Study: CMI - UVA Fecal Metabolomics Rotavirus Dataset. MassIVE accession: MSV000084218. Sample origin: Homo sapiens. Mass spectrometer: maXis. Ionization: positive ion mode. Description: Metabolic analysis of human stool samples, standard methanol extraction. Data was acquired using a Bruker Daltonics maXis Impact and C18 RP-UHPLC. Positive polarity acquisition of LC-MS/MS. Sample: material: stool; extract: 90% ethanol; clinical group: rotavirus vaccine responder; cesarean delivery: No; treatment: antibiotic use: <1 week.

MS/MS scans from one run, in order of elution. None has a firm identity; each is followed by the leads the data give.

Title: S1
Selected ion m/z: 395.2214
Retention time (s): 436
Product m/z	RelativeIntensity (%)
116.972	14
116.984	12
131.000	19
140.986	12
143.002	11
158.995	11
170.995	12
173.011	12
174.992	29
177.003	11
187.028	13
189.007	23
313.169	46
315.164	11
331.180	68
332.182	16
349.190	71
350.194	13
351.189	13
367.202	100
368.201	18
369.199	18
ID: Reads as iron adduct ion (FeC17H38N3O2Na+).

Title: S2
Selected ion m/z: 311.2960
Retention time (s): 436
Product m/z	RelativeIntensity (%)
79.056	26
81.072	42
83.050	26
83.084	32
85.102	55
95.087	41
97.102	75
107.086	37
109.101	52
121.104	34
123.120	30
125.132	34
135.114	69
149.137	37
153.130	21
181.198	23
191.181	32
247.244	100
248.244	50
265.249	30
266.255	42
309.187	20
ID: Probably FA 18:1 ethyl ester, C20H38O2, as [M+H]+. Some main peaks are unassigned, so the spectrum may be mixed.

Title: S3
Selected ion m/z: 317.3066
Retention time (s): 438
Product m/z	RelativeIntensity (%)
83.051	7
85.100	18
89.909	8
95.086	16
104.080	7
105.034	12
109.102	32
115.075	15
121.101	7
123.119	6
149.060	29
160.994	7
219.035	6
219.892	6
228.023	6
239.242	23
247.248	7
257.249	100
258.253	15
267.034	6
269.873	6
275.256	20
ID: Tentative composition C19H41O3+.
Peak assignments: 83.051 C5H7O+ | 95.086 C7H11+ | 109.102 C8H13+ | 115.075 C6H11O2+ | 121.101 C9H13+ | 257.249 C16H33O2+
Possible structures for C19H40O3 [M+H]+ (probability): 3-(1,1-dipropoxyethyl)undecan-1-ol, CCCCCCCCC(CCO)C(C)(OCCC)OCCC, p=5% | 2-[1,1-di(propan-2-yloxy)propyl]decan-1-ol, CCCCCCCCC(CO)C(CC)(OC(C)C)OC(C)C, p=4% | 2-(1,1-dipropoxypropyl)decan-1-ol, CCCCCCCCC(CO)C(CC)(OCCC)OCCC, p=3% | other, p=88%

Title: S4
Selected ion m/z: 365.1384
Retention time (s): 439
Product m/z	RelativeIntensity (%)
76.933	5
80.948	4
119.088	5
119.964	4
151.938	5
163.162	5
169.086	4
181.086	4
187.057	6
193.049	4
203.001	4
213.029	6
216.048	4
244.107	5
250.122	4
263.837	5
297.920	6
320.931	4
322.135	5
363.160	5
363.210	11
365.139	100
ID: Tentative composition C20H22NaO5+. Another ion of the same compound would help confirm this.

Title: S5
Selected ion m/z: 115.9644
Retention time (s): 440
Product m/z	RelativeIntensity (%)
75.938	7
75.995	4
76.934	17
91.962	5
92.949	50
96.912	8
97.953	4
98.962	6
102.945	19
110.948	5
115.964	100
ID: Reads as inorganic or metal-containing ion.

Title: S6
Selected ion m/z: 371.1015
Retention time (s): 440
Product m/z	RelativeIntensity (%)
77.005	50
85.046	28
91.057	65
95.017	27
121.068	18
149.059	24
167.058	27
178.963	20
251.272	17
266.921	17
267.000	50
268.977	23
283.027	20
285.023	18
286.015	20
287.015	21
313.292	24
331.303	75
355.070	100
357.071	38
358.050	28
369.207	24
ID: Reads as siloxane background ion. This scan alone may not settle the call.

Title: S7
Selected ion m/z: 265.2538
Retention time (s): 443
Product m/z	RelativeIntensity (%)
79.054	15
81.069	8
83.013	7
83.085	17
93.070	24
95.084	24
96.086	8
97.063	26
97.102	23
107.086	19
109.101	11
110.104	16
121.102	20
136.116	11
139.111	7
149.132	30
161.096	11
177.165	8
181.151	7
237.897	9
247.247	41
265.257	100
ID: Low-mass fragments fit 121.102 C9H13+, 107.086 C8H11+, 97.102 C7H13+, 93.070 C7H9+.

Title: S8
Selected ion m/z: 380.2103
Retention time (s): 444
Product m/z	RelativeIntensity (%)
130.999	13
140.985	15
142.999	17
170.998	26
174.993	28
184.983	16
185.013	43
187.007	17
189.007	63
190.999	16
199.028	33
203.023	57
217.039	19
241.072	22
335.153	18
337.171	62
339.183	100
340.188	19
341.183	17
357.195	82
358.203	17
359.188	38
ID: Reads as metal adduct ion.

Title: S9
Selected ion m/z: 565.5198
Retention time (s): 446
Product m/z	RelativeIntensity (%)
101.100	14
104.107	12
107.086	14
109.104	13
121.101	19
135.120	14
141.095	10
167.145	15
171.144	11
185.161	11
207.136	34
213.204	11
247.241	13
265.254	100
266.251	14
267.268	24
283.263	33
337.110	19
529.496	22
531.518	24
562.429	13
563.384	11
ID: Tentative composition C36H69O4+.

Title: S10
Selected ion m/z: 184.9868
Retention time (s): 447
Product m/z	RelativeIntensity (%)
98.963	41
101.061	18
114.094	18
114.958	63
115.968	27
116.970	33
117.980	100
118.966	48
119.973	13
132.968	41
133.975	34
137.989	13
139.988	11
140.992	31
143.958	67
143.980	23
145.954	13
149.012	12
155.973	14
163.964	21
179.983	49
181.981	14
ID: Reads as inorganic or metal-containing ion. This scan alone may not settle the call.

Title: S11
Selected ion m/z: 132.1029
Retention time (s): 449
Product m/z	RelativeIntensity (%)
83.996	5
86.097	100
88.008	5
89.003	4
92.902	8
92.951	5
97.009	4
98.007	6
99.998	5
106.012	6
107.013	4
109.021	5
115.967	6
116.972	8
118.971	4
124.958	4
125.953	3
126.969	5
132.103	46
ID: C6H14NO2+; most likely C6H13NO2 as [M+H]+. No structure assigned. Class: Carboxylic acids and derivatives.
Peak assignments: 86.097 C5H12N+ | 132.103 C6H14NO2+ (precursor)
Possible structures for C6H13NO2 [M+H]+ (probability): Leucine, CC(C)CC(N)C(=O)O, p=29% | Isoleucine, CCC(C)C(N)C(=O)O, p=4% | other, p=67%

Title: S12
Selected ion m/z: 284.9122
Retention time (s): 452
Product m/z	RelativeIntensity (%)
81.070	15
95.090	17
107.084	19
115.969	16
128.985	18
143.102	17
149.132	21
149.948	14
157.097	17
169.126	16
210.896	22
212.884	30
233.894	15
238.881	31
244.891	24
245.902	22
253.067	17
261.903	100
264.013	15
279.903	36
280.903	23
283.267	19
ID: Reads as inorganic or metal-containing ion. This scan alone may not settle the call.

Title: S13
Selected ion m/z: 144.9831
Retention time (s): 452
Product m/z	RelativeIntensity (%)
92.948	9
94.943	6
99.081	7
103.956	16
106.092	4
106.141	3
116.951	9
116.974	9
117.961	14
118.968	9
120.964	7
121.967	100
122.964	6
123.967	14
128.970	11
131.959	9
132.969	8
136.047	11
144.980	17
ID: Reads as inorganic or metal-containing ion. This scan alone may not settle the call.

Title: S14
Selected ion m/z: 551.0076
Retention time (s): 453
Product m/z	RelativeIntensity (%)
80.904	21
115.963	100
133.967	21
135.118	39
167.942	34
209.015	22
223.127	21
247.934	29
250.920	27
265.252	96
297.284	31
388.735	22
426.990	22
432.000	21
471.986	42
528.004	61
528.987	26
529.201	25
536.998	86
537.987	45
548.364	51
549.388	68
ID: Low-mass fragments fit 135.118 C10H15+.

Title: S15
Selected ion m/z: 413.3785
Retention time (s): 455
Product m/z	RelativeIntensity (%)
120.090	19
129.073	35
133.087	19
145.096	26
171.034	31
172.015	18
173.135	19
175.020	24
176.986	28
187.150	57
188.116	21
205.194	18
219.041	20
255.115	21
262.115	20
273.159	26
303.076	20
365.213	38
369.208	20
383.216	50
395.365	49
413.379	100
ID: Tentative composition C29H49O+. Some main peaks are unassigned, so the spectrum may be mixed.

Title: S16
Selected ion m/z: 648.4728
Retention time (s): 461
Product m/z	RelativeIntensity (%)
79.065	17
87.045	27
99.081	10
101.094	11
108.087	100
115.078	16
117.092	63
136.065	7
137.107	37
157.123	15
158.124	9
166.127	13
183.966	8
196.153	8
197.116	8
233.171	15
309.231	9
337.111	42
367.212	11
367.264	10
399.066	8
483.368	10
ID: Low-mass fragments fit 117.092 C6H13O2+, 87.045 C4H7O2+.

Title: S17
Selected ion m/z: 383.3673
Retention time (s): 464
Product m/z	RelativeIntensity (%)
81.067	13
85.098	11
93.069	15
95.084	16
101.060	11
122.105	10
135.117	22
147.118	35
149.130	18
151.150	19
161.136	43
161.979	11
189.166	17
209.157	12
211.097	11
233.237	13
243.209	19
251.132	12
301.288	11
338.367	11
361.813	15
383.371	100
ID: Tentative composition C28H47+.

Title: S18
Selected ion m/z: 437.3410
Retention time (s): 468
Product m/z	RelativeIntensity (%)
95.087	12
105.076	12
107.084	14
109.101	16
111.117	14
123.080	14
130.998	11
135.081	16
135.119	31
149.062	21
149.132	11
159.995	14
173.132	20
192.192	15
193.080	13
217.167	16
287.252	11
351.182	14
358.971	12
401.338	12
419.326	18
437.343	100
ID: Ion formula C30H45O2+; adduct and structure open. This scan alone may not settle the call.

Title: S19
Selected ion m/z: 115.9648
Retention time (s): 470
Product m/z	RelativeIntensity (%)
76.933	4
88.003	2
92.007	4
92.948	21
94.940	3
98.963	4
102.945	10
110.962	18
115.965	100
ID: Reads as inorganic or metal-containing ion.

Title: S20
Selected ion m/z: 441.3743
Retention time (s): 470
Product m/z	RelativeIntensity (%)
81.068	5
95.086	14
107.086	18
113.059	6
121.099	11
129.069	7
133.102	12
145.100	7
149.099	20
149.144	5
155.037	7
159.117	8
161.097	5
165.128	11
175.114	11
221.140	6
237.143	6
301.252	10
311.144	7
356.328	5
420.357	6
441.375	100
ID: Tentative composition C30H49O2+.

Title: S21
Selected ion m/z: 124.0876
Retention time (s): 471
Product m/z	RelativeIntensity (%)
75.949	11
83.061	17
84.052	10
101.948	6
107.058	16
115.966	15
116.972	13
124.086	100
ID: Tentative composition C6H10N3+. This scan alone may not settle the call.

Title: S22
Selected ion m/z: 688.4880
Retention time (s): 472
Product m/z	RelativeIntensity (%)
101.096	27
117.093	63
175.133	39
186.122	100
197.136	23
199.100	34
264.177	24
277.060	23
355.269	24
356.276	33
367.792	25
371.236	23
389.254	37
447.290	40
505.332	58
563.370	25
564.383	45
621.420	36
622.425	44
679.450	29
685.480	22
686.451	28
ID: Low-mass fragments fit 117.093 C6H13O2+.
